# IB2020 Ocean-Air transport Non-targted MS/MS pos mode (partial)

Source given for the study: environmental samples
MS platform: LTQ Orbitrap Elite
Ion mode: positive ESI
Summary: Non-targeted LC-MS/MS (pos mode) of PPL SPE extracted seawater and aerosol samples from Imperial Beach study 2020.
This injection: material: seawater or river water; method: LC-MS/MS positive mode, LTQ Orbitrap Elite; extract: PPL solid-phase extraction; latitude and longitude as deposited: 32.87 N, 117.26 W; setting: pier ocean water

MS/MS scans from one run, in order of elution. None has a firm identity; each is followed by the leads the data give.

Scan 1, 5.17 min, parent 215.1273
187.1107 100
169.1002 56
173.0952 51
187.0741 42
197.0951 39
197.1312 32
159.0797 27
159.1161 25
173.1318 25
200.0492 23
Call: Best ion formula, uncertain: C11H19O4+. Another ion of the same compound would help confirm this.

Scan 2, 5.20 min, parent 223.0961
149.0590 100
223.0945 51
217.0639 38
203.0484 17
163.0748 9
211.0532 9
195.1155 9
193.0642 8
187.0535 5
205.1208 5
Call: Composition C12H15O4+; not identified further. This scan alone may not settle the call. Confidence 0.98.
Peaks:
223.0945 C12H15O4+ (precursor)
163.0748 C10H11O2+
149.0590 C9H9O2+

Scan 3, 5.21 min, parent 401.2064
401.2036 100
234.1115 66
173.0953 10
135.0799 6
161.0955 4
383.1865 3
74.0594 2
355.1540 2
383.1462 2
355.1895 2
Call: Ion C22H29N2O5+, likely [M+H]+ of C22H28N2O5; structure open. This scan alone may not settle the call. Confidence 0.82.
Ranked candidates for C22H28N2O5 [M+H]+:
CC(Cc1ccc(OCC2CNC(=O)O2)cc1)NCC(O)COc1ccccc1 (in silico) 0.16
something else 0.84
Peaks:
401.2036 C22H29N2O5+ (precursor)
234.1115 C13H16NO3+
173.0953 C12H13O+
161.0955 C11H13O+
135.0799 C9H11O+

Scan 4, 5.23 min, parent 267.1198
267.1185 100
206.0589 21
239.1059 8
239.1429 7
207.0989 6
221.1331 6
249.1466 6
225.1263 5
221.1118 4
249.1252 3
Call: Probably not a sample metabolite as such: calcium adduct ion, CaC12H23N2S+. Confidence 0.53.

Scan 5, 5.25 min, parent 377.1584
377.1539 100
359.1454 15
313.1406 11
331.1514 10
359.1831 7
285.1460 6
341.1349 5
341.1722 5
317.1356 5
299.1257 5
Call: Neutral losses: CH2O2 to 331.1514, C2H4O2 to 317.1356, CH2O2 + H2O to 313.1406. No confident formula. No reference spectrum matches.

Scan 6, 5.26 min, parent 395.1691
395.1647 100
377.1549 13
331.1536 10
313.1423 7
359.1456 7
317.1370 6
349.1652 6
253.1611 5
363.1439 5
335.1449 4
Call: Neutral losses: 2 H2O to 359.1456. No confident formula. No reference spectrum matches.

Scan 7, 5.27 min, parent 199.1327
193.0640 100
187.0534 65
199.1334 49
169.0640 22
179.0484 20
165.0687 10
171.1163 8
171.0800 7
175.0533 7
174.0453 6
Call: Composition C11H19O3+; not identified further. Another ion of the same compound would help confirm this.

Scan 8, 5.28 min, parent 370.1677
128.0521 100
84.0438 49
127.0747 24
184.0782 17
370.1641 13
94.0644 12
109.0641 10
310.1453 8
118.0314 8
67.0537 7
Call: Ion C18H28NO5S+, likely [M+H]+ of C18H27NO5S; structure open. Confidence 0.84.
Peaks:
370.1641 C18H28NO5S+ (precursor)
310.1453 C16H24NO3S+
184.0782 C9H14NOS+
128.0521 C6H10NS+
127.0747 C7H11O2+
118.0314 C4H8NOS+
109.0641 C7H9O+
94.0644 C6H8N+
84.0438 C4H6NO+
67.0537 C5H7+

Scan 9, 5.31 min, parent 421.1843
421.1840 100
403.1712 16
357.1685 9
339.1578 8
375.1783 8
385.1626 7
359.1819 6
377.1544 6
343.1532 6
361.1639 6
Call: Ion C22H29O8+, likely [M+H]+ of C22H28O8; structure open. Confidence 0.74.
Peaks:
421.1840 C22H29O8+ (precursor)
385.1626 C22H25O6+
375.1783 C21H27O6+
361.1639 C20H25O6+
357.1685 C21H25O5+
343.1532 C20H23O5+
339.1578 C21H23O4+

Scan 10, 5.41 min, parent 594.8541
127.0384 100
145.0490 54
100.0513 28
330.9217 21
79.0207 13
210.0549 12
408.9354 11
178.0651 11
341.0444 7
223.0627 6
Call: Fragments with one fitting formula: 145.0490 C6H9O4+, 127.0384 C6H7O3+. No confident formula. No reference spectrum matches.

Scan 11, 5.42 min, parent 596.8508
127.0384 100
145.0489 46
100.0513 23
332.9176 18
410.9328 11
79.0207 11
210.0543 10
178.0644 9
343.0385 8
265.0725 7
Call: Fragments with one fitting formula: 145.0489 C6H9O4+, 127.0384 C6H7O3+. No confident formula. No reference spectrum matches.

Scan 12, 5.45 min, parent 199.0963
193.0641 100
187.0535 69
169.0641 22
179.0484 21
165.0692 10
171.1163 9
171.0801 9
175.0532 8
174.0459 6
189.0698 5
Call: Composition C10H15O4+; not identified further. This scan alone may not settle the call.

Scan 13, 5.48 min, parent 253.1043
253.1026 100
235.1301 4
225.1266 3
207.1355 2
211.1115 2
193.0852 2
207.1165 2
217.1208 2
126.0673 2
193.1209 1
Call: Best ion formula, uncertain: C11H18NaO5+. The call may need more than this one scan.

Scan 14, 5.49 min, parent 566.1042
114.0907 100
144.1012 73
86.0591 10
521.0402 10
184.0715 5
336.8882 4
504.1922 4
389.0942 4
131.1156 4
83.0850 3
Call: Fragments with one fitting formula: 144.1012 C7H14NO2+, 114.0907 C6H12NO+, 86.0591 C4H8NO+. No confident formula. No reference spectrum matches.

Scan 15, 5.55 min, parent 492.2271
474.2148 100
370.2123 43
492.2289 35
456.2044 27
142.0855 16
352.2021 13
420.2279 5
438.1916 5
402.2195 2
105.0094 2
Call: Neutral losses: H2O to 474.2148, 2 H2O to 456.2044. Fragments with one fitting formula: 142.0855 C7H12NO2+. No confident formula. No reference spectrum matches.

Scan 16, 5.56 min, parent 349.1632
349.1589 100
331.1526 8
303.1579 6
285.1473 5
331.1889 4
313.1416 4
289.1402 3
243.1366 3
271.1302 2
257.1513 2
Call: Neutral losses: H2O to 331.1526, 2 H2O to 313.1416, CH2O2 to 303.1579, CH2O2 + H2O to 285.1473. Ranked ion formulas (unconfirmed): C19H25O6+ (64% of fragment height). Top candidate: [M+H]+ of C19H24O6. Under C19H25O6+: fragments: 331.1526 C19H23O5+, 313.1416 C19H21O4+, 303.1579 C18H23O4+, 285.1473 C18H21O3+, 257.1513 C17H21O2+, 243.1366 C16H19O2+. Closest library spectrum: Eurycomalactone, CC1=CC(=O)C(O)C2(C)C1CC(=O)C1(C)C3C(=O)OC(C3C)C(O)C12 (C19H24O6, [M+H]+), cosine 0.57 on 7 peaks; too weak to name it. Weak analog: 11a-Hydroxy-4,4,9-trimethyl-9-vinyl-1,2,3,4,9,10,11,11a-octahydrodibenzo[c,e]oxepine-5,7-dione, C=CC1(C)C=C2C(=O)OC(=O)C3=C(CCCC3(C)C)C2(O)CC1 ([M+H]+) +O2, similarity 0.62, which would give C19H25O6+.

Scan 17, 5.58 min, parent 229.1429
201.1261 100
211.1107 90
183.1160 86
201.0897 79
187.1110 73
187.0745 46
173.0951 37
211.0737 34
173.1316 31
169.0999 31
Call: Best ion formula, uncertain: C12H21O4+. Another ion of the same compound would help confirm this.

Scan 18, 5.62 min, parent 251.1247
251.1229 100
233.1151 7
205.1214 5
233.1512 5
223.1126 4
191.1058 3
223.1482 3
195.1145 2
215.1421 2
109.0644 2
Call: Best ion formula, uncertain: C12H20NaO4+. This scan alone may not settle the call.

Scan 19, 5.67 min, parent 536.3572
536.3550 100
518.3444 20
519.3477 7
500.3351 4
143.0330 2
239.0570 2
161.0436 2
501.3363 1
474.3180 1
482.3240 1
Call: Best ion formula, uncertain: C30H50NO7+. Confidence 0.66.
Ranked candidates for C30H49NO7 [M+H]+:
CNCCC(C)C(C)C(O)C1OC2CC3(O)C4=CC(=O)C5CC(O)C(O)CC5(C)C4CCC3(C)C2C1(C)O 0.10
something else 0.90
Peaks:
536.3550 C30H50NO7+ (precursor)
518.3444 C30H48NO6+
500.3351 C30H46NO5+
474.3180 C28H44NO5+
161.0436 C6H9O5+
143.0330 C6H7O4+

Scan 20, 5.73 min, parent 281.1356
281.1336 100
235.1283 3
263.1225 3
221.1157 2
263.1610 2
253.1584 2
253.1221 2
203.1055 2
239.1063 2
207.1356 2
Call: Best ion formula, uncertain: C13H22NaO5+. Another ion of the same compound would help confirm this.

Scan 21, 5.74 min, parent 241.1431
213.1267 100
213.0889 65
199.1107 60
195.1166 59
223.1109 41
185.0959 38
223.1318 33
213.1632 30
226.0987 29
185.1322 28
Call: Composition C13H21O4+; not identified further. This scan alone may not settle the call.

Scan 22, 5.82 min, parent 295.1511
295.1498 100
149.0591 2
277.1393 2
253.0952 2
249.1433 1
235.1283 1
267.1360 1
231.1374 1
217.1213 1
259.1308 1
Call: Ion C14H24NaO5+, likely [M+Na]+ of C14H24O5; structure open.

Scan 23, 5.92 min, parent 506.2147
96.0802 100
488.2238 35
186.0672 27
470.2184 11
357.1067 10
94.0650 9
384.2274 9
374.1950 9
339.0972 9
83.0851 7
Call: Fragments with one fitting formula: 96.0802 C6H10N+, 94.0650 C6H8N+, 83.0851 C6H11+. No confident formula. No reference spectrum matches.

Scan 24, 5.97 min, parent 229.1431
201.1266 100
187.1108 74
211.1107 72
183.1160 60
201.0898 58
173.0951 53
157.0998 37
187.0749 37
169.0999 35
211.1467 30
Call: Composition C12H21O4+; not identified further. This scan alone may not settle the call.

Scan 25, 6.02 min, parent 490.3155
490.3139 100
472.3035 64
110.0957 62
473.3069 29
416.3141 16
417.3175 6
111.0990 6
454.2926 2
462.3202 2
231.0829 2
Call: Best ion formula, uncertain: C28H44NO6+. Confidence 0.62.
Ranked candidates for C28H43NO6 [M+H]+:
Borrelidin, CC1CC(C)CC(C)C(O)C(C#N)=CC=CCC(C2CCCC2C(=O)O)OC(=O)CC(O)C(C)C1 0.18
something else 0.82
Peaks:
490.3139 C28H44NO6+ (precursor)
472.3035 C28H42NO5+
416.3141 C26H42NO3+
110.0957 C7H12N+

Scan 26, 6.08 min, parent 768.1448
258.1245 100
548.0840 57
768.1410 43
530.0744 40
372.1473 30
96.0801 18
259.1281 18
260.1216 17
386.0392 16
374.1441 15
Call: Fragments with one fitting formula: 96.0801 C6H10N+. No confident formula. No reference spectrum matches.

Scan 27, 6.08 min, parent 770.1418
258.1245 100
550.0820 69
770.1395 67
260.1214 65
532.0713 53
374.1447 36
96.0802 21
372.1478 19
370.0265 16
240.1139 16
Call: Fragments with one fitting formula: 96.0802 C6H10N+. No confident formula. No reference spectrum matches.

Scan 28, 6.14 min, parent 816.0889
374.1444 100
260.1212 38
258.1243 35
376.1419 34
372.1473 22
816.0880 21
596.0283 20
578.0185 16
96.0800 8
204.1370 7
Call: Fragments with one fitting formula: 96.0800 C6H10N+. No confident formula. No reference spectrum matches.

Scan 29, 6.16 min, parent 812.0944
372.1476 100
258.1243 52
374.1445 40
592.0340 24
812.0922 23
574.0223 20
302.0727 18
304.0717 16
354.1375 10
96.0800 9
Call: Fragments with one fitting formula: 96.0800 C6H10N+. No confident formula. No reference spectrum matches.

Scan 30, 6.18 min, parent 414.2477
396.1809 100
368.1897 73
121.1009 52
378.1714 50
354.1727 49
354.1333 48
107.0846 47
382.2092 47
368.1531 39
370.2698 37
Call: Best ion formula, uncertain: C21H36NO7+. This scan alone may not settle the call.
